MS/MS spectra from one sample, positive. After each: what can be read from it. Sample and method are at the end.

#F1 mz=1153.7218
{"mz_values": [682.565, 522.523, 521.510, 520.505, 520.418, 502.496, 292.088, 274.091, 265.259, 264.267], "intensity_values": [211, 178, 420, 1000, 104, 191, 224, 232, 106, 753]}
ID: Tentative composition C57H105N2O21+. Some main peaks are unassigned, so the spectrum may be mixed. Eluted at 445 s.

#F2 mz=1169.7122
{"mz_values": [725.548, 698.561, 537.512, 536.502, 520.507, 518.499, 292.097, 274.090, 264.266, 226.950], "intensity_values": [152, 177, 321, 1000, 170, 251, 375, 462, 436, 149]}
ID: Tentative composition C57H105N2O22+. Some main peaks are unassigned, so the spectrum may be mixed. Eluted at 440 s.

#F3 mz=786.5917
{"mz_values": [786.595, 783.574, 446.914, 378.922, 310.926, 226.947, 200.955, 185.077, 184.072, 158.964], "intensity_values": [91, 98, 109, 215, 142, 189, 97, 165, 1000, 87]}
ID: The ion is C44H85NO8P+. Class: Glycerophospholipids. This scan alone may not settle the call. Eluted at 526 s.
Peak assignments: 184.072 = C5H15NO4P+ | 786.595 = C44H85NO8P+ precursor

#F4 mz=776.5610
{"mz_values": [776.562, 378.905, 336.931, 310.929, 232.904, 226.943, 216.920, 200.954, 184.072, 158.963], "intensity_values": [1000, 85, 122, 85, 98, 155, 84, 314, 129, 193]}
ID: The ion is C45H79NO7P+. This scan alone may not settle the call. Eluted at 522 s.

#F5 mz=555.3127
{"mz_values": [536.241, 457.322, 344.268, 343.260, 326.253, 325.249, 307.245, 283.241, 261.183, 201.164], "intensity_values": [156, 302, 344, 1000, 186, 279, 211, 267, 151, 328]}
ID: Likely CC(CC(=O)O)C1CCC2C3C(O)CC4CC(OC5OC(C(=O)O)C(O)C(O)C5O)CCC4(C)C3CCC12C or a close isomer (C29H46O10, [M+H]+). Eluted at 276 s.
Peak assignments: 201.164 = C15H21+ | 261.183 = C17H25O2+ | 283.241 = C21H31+ | 307.245 = C16H35O5+ | 325.249 = C23H33O+ | 343.260 = C23H35O2+
Chance of each structure for C29H46O10 [M+H]+: CC(CC(=O)O)C1CCC2C3C(O)CC4CC(OC5OC(C(=O)O)C(O)C(O)C5O)CCC4(C)C3CCC12C: 0.24 | CC(CC(=O)OC1OC(C(=O)O)C(O)C(O)C1O)C1CCC2C3C(O)CC4CC(O)CCC4(C)C3CCC12C: 0.07 | none of these: 0.69

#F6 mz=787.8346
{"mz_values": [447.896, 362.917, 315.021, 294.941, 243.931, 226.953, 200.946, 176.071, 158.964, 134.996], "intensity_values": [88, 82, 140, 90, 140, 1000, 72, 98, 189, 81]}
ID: Likely salt cluster ion: C11H14NO20Na10K2+. Eluted at 671 s.

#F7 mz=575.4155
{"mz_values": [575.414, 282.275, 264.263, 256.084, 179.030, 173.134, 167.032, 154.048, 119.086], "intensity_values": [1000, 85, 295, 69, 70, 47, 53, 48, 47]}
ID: Tentative composition C30H60N2O6P+. This scan alone may not settle the call. Eluted at 411 s.

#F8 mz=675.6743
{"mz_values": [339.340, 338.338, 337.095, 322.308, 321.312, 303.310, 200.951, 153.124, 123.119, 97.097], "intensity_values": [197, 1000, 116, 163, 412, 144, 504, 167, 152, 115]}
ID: A weak lead: FA 22:1 amide, C22H43NO, [2M+H]+. Another ion of the same compound would help confirm this. Eluted at 498 s.
Peak assignments: 321.312 = C22H41O+ | 322.308 = C21H40NO+ | 338.338 = C22H44NO+

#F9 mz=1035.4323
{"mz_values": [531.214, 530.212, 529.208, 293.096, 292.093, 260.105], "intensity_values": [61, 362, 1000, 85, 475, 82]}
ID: The ion is C64H60N4NaO8+. Some main peaks are unassigned, so the spectrum may be mixed. Eluted at 360 s.

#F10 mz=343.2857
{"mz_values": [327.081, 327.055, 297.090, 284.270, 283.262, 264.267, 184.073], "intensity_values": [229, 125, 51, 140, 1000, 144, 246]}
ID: Tentative composition C20H39O4+. This scan alone may not settle the call. Eluted at 369 s.
Peak assignments: 283.262 = C18H35O2+ (loss of C2H4O2)

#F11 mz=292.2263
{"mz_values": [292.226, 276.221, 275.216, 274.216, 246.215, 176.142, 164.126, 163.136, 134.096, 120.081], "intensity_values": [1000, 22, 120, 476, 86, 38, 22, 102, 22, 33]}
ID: Likely formula C18H29NO2 ([M+H]+, ion C18H30NO2+). This scan alone may not settle the call. Eluted at 240 s.
Peak assignments: 120.081 = C8H10N+ (loss of C10H20O2) | 134.096 = C9H12N+ (loss of C9H18O2) | 176.142 = C12H18N+ (loss of C6H12O2) | 274.216 = C18H28NO+ (loss of H2O) | 292.226 = C18H30NO2+ precursor

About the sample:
Source given for the study: animalia
Acquired on: maXis
Preparation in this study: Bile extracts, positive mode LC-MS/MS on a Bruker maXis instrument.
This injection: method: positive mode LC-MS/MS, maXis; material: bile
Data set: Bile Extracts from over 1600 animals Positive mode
